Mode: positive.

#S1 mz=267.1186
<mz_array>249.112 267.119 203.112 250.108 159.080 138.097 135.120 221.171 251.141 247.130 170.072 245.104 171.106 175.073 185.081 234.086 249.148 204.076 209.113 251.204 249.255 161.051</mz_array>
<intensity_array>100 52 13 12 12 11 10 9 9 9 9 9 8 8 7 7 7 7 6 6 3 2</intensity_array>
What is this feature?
Ion formula probably C12H20NaO5+. This scan alone may not settle the call. Retention time: 2.3 min.

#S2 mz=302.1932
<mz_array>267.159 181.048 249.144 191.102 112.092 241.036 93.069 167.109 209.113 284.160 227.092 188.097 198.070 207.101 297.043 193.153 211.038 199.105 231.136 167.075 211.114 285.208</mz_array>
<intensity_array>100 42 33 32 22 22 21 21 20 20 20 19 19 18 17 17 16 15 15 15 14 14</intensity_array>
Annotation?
Ion formula probably C15H28NO5+. This scan alone may not settle the call. Some main peaks are unassigned, so the spectrum may be mixed. Retention time: 3.2 min.

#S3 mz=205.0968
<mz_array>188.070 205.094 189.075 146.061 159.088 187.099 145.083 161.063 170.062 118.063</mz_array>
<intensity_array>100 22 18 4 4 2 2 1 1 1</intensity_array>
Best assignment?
Tentatively Tryptophan, NC(Cc1c[nH]c2ccccc12)C(=O)O (C11H12N2O2, [M+H]+). Class: Indoles and derivatives. This scan alone may not settle the call. (p = 0.70). Retention time: 1.1 min.
Peak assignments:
188.070 = C11H10NO2+
Structure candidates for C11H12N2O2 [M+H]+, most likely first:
Tryptophan, NC(Cc1c[nH]c2ccccc12)C(=O)O: 0.70
2-(1H-indol-3-ylmethylamino)acetic acid, O=C(O)CNCc1c[nH]c2ccccc12: 0.04
something else: 0.26

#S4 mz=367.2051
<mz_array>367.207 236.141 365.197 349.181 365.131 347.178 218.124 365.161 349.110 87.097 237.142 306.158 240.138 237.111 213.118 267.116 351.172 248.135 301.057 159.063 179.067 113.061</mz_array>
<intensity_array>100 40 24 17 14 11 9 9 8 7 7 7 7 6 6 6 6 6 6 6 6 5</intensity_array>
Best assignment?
Ion formula probably C16H27N6O4+. This scan alone may not settle the call. Retention time: 3.1 min.

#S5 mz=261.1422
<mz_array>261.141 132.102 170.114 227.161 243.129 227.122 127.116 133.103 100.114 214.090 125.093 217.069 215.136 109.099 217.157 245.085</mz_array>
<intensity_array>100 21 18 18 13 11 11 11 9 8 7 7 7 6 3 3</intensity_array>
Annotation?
Losses from the precursor: CH2O2 to 215.136. Small ions: 132.102 C6H14NO2+. Retention time: 1.6 min.

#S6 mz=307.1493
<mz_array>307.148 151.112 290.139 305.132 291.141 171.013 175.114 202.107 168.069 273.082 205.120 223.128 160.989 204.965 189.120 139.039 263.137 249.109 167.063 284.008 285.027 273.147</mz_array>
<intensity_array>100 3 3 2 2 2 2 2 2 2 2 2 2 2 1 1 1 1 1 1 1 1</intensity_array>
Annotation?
Ion formula probably C15H24NaO5+. This scan alone may not settle the call. Retention time: 3.2 min.

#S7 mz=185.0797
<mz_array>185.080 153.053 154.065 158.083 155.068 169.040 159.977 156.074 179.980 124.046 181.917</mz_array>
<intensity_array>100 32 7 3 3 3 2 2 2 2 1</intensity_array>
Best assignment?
Tentatively 3,4,5-Trimethoxyphenol, COc1cc(O)cc(OC)c1OC (C9H12O4, [M+H]+). (p = 0.52). Retention time: 2.7 min.
Peak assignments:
153.053 = C8H9O3+
185.080 = C9H13O4+ precursor
Structure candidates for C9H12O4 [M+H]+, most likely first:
3,4,5-Trimethoxyphenol, COc1cc(O)cc(OC)c1OC: 0.52
2,4,5-trimethoxyphenol, COc1cc(OC)c(OC)cc1O: 0.03
something else: 0.45

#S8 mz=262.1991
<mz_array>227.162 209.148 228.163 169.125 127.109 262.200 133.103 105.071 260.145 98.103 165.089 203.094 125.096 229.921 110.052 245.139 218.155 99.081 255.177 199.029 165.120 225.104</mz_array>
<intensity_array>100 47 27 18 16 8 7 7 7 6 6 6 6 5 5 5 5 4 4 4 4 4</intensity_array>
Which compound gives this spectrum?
Composition C13H28NO4+; not identified further. This scan alone may not settle the call. Some main peaks are unassigned, so the spectrum may be mixed. Retention time: 3.0 min.

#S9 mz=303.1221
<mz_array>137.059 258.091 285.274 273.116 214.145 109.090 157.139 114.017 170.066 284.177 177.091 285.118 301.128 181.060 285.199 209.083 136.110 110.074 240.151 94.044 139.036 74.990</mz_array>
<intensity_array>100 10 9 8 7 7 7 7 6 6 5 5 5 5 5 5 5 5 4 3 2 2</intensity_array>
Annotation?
Ion formula probably C17H19O5+. (p = 0.79). Retention time: 2.2 min.
Peak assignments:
137.059 = C8H9O2+
177.091 = C11H13O2+

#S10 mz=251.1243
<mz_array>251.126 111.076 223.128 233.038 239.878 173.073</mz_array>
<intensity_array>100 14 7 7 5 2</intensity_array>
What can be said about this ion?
Ion formula probably C12H20NaO4+. This scan alone may not settle the call. Retention time: 2.2 min.

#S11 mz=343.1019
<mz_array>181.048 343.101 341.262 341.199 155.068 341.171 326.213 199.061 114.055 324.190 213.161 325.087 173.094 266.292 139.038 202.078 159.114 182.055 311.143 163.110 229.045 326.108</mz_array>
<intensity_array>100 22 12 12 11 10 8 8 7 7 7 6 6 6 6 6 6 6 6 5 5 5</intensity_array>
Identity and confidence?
Composition C15H19O9+; not identified further. This scan alone may not settle the call. Some main peaks are unassigned, so the spectrum may be mixed. Retention time: 2.8 min.

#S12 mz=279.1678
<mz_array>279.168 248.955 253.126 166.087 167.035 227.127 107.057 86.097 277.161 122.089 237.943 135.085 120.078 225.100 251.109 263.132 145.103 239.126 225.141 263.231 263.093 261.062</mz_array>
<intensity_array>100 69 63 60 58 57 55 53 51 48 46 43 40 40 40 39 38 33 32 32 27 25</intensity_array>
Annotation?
Composition C15H23N2O3+; not identified further. This scan alone may not settle the call. Some main peaks are unassigned, so the spectrum may be mixed. Retention time: 2.5 min.

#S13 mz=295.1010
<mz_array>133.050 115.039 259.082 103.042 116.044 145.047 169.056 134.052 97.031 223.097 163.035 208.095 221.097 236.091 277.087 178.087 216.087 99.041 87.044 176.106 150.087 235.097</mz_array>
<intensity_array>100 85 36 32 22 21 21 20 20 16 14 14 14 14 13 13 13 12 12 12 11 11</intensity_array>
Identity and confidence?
C11H19O9+; most likely C11H18O9 as [M+H]+. No structure assigned. Retention time: 2.6 min.

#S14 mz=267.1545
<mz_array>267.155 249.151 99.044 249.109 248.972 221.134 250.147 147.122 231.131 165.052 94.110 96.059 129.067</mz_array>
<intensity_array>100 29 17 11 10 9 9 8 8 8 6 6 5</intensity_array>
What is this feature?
Ion formula probably C13H24NaO4+. This scan alone may not settle the call. Retention time: 3.5 min.

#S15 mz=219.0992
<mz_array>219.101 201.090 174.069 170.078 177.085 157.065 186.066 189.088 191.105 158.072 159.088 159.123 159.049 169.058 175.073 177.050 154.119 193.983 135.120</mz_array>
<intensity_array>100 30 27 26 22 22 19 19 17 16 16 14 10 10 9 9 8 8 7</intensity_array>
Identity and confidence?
Ion formula probably C13H15O3+. This scan alone may not settle the call. Retention time: 3.0 min.

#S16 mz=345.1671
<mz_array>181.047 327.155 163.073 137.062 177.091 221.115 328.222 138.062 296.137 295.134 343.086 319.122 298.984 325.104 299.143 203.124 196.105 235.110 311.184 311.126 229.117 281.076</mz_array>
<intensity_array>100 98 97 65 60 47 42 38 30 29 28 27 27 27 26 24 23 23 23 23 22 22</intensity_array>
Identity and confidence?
Composition C20H25O5+; not identified further. This scan alone may not settle the call. Some main peaks are unassigned, so the spectrum may be mixed. Retention time: 3.0 min.

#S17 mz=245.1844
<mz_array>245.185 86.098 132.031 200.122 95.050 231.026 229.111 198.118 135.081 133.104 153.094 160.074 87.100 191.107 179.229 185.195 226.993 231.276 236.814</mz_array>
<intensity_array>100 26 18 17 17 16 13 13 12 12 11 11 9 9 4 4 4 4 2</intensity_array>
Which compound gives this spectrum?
Composition C12H25N2O3+; not identified further. This scan alone may not settle the call. Retention time: 2.3 min.

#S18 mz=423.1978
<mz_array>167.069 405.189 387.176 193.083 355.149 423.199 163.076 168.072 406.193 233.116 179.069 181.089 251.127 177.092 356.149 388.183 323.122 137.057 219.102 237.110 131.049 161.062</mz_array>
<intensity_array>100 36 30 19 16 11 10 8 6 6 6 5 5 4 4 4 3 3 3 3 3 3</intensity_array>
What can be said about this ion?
Tentatively 5,5'-Dimethoxysecoisolariciresinol, COc1cc(CC(CO)C(CO)Cc2cc(OC)c(O)c(OC)c2)cc(OC)c1O (C22H30O8, [M+H]+). Class: Dibenzylbutane lignans. (p = 0.57). Retention time: 3.1 min.
Peak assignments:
163.076 = C10H11O2+
167.069 = C9H11O3+
179.069 = C10H11O3+
233.116 = C14H17O3+
251.127 = C14H19O4+
405.189 = C22H29O7+
423.199 = C22H31O8+ precursor
Structure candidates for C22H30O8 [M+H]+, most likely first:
5,5'-Dimethoxysecoisolariciresinol, COc1cc(CC(CO)C(CO)Cc2cc(OC)c(O)c(OC)c2)cc(OC)c1O: 0.57
something else: 0.43

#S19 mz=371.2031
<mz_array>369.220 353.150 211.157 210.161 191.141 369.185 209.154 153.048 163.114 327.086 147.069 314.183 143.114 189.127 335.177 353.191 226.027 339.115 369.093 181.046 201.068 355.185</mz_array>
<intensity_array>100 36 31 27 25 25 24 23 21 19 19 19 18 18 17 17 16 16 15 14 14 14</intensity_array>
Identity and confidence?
Composition C19H31O7+; not identified further. This scan alone may not settle the call. Some main peaks are unassigned, so the spectrum may be mixed. Retention time: 3.1 min.

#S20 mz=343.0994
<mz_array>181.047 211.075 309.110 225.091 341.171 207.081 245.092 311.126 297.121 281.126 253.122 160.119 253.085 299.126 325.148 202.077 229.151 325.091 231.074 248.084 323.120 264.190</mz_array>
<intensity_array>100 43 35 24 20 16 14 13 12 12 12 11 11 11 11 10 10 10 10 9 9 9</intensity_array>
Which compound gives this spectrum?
Ion formula probably C15H19O9+. This scan alone may not settle the call. Some main peaks are unassigned, so the spectrum may be mixed. Retention time: 2.7 min.

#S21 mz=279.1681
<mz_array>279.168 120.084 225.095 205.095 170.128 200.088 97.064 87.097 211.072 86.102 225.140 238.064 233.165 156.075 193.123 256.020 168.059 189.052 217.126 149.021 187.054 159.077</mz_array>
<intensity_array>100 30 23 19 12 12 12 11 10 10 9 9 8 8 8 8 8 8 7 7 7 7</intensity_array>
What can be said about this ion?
Composition C15H23N2O3+; not identified further. This scan alone may not settle the call. Retention time: 2.7 min.

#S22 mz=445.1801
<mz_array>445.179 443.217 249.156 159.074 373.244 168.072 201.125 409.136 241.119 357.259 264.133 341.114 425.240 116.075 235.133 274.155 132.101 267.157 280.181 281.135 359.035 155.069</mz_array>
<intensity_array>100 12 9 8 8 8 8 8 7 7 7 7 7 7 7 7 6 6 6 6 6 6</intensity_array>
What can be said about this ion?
Ion formula probably C22H30NaO8+. This scan alone may not settle the call. Retention time: 3.1 min.

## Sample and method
Source: Homo sapiens
MS platform: maXis
Preparation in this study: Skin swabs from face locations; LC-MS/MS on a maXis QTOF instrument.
Material: facial skin swab
Treatment: no cleanser (washout, water only)
Time: end of washout, week 4
Data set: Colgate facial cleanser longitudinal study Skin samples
